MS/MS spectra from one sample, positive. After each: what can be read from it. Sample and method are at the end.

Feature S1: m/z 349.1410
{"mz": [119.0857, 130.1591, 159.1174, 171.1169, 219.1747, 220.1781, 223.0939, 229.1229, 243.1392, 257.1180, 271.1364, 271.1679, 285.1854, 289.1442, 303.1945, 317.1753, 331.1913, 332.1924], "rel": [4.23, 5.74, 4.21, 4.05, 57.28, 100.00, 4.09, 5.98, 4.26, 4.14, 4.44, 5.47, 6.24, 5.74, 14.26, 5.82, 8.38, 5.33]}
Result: Ion formula probably C17H21N2O6+. This spectrum alone may not be enough to confirm it. Much of the strong signal is not assigned to this ion. RT 9.2 min.

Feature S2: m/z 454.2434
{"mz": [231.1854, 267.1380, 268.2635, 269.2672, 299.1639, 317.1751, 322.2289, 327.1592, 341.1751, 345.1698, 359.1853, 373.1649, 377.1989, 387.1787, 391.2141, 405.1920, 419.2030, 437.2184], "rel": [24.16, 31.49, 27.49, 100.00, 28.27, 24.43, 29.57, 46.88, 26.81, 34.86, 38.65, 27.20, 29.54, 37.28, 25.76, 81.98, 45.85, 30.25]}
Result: Ion C23H36NO8+, likely [M+NH4]+ of C23H32O8; structure open. RT 9.4 min.
Annotated peaks: m/z 317.1751 C19H25O4+ | m/z 327.1592 C20H23O4+ | m/z 341.1751 C21H25O4+ | m/z 345.1698 C20H25O5+ | m/z 359.1853 C21H27O5+ loss of C2H9NO3 | m/z 373.1649 C21H25O6+ loss of C2H11NO2 | m/z 405.1920 C22H29O7+ loss of CH7NO | m/z 437.2184 C23H33O8+ loss of NH3

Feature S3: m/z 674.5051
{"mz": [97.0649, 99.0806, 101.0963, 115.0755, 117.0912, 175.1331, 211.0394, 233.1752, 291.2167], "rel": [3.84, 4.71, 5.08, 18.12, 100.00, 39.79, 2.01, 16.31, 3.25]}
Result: Likely PPG (11), CC(O)COC(C)COC(C)COC(C)COC(C)COC(C)COC(C)COC(C)COC(C)COC(C)COC(C)CO (C33H68O12, [M+NH4]+). Likely class: Organooxygen compounds. RT 9.4 min.
Annotated peaks: m/z 99.0806 C6H11O+ | m/z 101.0963 C6H13O+ | m/z 115.0755 C6H11O2+ | m/z 117.0912 C6H13O2+ | m/z 175.1331 C9H19O3+ | m/z 233.1752 C12H25O4+
Candidates for C33H68O12 [M+NH4]+, with the chance of each: PPG (11), CC(O)COC(C)COC(C)COC(C)COC(C)COC(C)COC(C)COC(C)COC(C)COC(C)COC(C)CO (0.71) | none of these (0.29)

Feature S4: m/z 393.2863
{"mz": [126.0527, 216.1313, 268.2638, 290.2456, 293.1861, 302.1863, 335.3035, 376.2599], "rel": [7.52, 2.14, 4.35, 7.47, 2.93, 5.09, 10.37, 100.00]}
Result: [M+NH4]+ of C21H33N3O3; best candidate, uncertain: CC(C)(C)C(=O)Nc1cc(NC(=O)C(C)(C)C)cc(NC(=O)C(C)(C)C)c1. Likely class: Benzene and substituted derivatives. RT 9.4 min.
Annotated peaks: m/z 268.2638 C17H34NO+ | m/z 376.2599 C21H34N3O3+ loss of NH3
Candidates for C21H33N3O3 [M+NH4]+, with the chance of each: CC(C)(C)C(=O)Nc1cc(NC(=O)C(C)(C)C)cc(NC(=O)C(C)(C)C)c1 (0.62) | N-[3,5-bis(2-methylbutanoylamino)phenyl]-2-methylbutanamide, CCC(C)C(=O)Nc1cc(NC(=O)C(C)CC)cc(NC(=O)C(C)CC)c1 (0.05) | none of these (0.33)

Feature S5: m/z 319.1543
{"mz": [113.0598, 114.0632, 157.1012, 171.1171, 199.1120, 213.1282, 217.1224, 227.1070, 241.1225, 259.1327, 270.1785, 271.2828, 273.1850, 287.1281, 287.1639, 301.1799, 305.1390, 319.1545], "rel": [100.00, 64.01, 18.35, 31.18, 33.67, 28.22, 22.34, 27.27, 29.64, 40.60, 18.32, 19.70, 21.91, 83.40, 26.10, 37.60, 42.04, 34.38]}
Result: Ion formula probably C18H23O5+. RT 9.3 min.
Annotated peaks: m/z 113.0598 C6H9O2+ | m/z 157.1012 C12H13+ | m/z 171.1171 C13H15+ | m/z 199.1120 C14H15O+ | m/z 213.1282 C15H17O+ | m/z 217.1224 C14H17O2+ | m/z 227.1070 C15H15O2+ loss of C3H8O3 | m/z 241.1225 C16H17O2+ loss of C2H6O3 | m/z 259.1327 C16H19O3+ loss of C2H4O2 | m/z 287.1281 C17H19O4+ loss of CH4O | m/z 305.1390 C17H21O5+ loss of CH2 | m/z 319.1545 C18H23O5+ (precursor)

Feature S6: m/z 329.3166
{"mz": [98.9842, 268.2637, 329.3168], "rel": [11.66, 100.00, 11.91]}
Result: Tentatively N,N-dimethyl-3-(tetradecanoylamino)propan-1-amine oxide, CCCCCCCCCCCCCC(=O)NCCC[N+](C)(C)[O-] or a related isomer (C19H40N2O2, [M+H]+). Likely class: Fatty Acyls. RT 9.3 min.
Annotated peaks: m/z 268.2637 C17H34NO+ loss of C2H7NO | m/z 329.3168 C19H41N2O2+ (precursor)
Candidates for C19H40N2O2 [M+H]+, with the chance of each: N,N-dimethyl-3-(tetradecanoylamino)propan-1-amine oxide, CCCCCCCCCCCCCC(=O)NCCC[N+](C)(C)[O-] (0.57) | none of these (0.43)

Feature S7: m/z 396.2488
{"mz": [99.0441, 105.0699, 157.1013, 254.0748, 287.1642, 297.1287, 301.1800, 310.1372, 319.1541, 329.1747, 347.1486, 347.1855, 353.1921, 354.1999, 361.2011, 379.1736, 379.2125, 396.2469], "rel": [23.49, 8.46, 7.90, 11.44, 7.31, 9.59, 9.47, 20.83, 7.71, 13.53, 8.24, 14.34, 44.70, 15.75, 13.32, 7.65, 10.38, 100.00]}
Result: Small ions: 157.1013 C12H13+, 105.0699 C8H9+, 99.0441 C5H7O2+. RT 9.4 min.

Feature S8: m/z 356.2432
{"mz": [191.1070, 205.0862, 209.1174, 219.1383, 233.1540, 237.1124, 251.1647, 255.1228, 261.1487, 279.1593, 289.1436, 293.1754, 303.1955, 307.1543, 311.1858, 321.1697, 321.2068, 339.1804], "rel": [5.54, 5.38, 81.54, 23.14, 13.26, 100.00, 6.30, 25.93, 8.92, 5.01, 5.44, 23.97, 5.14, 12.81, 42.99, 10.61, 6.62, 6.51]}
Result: Ion formula probably C19H34NO5+. RT 9.1 min.
Annotated peaks: m/z 191.1070 C12H15O2+ | m/z 209.1174 C12H17O3+ | m/z 251.1647 C15H23O3+ | m/z 255.1228 C13H19O5+ | m/z 261.1487 C16H21O3+ loss of C3H13NO2 | m/z 279.1593 C16H23O4+ loss of C3H11NO | m/z 293.1754 C17H25O4+ loss of C2H9NO | m/z 303.1955 C19H27O3+ loss of 2 H2O + NH3 | m/z 311.1858 C17H27O5+ loss of C2H7N | m/z 321.2068 C19H29O4+ loss of H2O + NH3

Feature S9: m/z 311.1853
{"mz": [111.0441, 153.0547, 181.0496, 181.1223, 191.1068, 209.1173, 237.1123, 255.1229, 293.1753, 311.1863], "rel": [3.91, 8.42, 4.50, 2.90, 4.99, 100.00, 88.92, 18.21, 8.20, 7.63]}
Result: Ion formula probably C17H27O5+. RT 9.2 min.
Annotated peaks: m/z 153.0547 C8H9O3+ | m/z 181.0496 C9H9O4+ | m/z 191.1068 C12H15O2+ | m/z 209.1173 C12H17O3+ | m/z 237.1123 C13H17O4+ loss of C4H10O | m/z 255.1229 C13H19O5+ loss of C4H8 | m/z 293.1753 C17H25O4+ loss of H2O | m/z 311.1863 C17H27O5+ (precursor)

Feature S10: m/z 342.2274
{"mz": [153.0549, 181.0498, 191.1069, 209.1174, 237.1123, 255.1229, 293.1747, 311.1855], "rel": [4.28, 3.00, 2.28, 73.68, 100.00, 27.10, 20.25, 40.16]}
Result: Ion C18H32NO5+, likely [M+NH4]+ of C18H28O5; structure open. RT 9.2 min.
Annotated peaks: m/z 153.0549 C8H9O3+ | m/z 209.1174 C12H17O3+ | m/z 255.1229 C13H19O5+ loss of C5H13N | m/z 293.1747 C17H25O4+ loss of CH7NO | m/z 311.1855 C17H27O5+ loss of CH5N

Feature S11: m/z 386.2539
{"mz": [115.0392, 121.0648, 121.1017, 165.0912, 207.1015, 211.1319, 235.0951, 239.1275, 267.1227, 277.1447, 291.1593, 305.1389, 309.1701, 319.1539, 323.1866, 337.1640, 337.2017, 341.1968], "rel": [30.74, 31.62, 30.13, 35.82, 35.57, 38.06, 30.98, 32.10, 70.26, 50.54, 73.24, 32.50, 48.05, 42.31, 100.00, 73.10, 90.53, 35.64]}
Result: Ion C20H36NO6+, likely [M+NH4]+ of C20H32O6; structure open. RT 9.3 min.
Annotated peaks: m/z 115.0392 C5H7O3+ | m/z 121.0648 C8H9O+ | m/z 121.1017 C9H13+ | m/z 165.0912 C10H13O2+ | m/z 207.1015 C12H15O3+ | m/z 239.1275 C13H19O4+ | m/z 291.1593 C17H23O4+ loss of C3H13NO2 | m/z 309.1701 C17H25O5+ loss of C3H11NO | m/z 323.1866 C18H27O5+ loss of C2H9NO | m/z 337.2017 C19H29O5+ loss of CH7NO | m/z 341.1968 C18H29O6+ loss of C2H7N

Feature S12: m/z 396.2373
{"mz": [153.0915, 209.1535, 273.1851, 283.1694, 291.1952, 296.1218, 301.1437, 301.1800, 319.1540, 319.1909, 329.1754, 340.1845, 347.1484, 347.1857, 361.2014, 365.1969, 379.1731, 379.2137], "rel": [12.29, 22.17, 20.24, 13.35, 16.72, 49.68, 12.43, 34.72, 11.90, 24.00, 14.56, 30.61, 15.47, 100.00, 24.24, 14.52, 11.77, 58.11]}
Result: Losses from the precursor: H2O + NH3 to 361.2014. Small ions: 153.0915 C9H13O2+. RT 9.3 min.

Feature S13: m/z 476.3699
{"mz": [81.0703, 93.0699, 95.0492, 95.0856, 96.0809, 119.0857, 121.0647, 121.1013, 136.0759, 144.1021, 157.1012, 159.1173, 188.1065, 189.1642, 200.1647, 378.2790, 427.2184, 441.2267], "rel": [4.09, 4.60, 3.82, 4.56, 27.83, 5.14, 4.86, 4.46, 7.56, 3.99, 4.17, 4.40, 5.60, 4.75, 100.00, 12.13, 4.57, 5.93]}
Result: Formula candidates: C24H50N3O6+ (score 0.31, explains 81%). Small ions: 136.0759 C8H10NO+, 119.0857 C9H11+, 96.0809 C6H10N+. RT 9.4 min.

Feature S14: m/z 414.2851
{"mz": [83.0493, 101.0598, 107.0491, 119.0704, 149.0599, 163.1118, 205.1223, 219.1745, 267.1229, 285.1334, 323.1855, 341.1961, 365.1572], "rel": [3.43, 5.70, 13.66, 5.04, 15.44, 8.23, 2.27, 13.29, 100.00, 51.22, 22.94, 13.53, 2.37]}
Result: The ion is C22H40NO6+. Much of the strong signal is not assigned to this ion. RT 9.2 min.

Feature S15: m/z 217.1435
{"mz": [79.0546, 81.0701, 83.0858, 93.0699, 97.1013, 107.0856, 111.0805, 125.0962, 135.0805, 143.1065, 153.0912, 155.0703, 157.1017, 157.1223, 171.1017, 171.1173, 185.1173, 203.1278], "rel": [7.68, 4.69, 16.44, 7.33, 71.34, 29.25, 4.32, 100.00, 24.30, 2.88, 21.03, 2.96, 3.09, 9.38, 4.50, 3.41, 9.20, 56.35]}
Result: Likely Dimethyl azelate, COC(=O)CCCCCCCC(=O)OC (C11H20O4, [M+H]+). Likely class: Fatty Acyls. RT 9.2 min.
Annotated peaks: m/z 79.0546 C6H7+ | m/z 81.0701 C6H9+ | m/z 83.0858 C6H11+ | m/z 93.0699 C7H9+ | m/z 97.1013 C7H13+ | m/z 107.0856 C8H11+ | m/z 111.0805 C7H11O+ | m/z 125.0962 C8H13O+ loss of C3H8O3 | m/z 135.0805 C9H11O+ loss of C2H10O3 | m/z 153.0912 C9H13O2+ loss of C2H8O2 | m/z 157.1223 C9H17O2+ from *CCCCCCCC(=O)OC | m/z 171.1017 C9H15O3+ loss of C2H6O | m/z 185.1173 C10H17O3+ loss of CH4O | m/z 203.1278 C10H19O4+ loss of CH2
Candidates for C11H20O4 [M+H]+, with the chance of each: Dimethyl azelate, COC(=O)CCCCCCCC(=O)OC (0.71) | 10-Methoxy-10-oxodecanoic acid, COC(=O)CCCCCCCCC(=O)O (0.04) | none of these (0.25)

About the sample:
Source given for the study: Ocean Environmental Samples
MS platform: Q Exactive
Run details: method: Q Exactive LC-MS
Project: 220420 PlumesBlooms EnvMetabOrbi
Tags: Ocean
Repository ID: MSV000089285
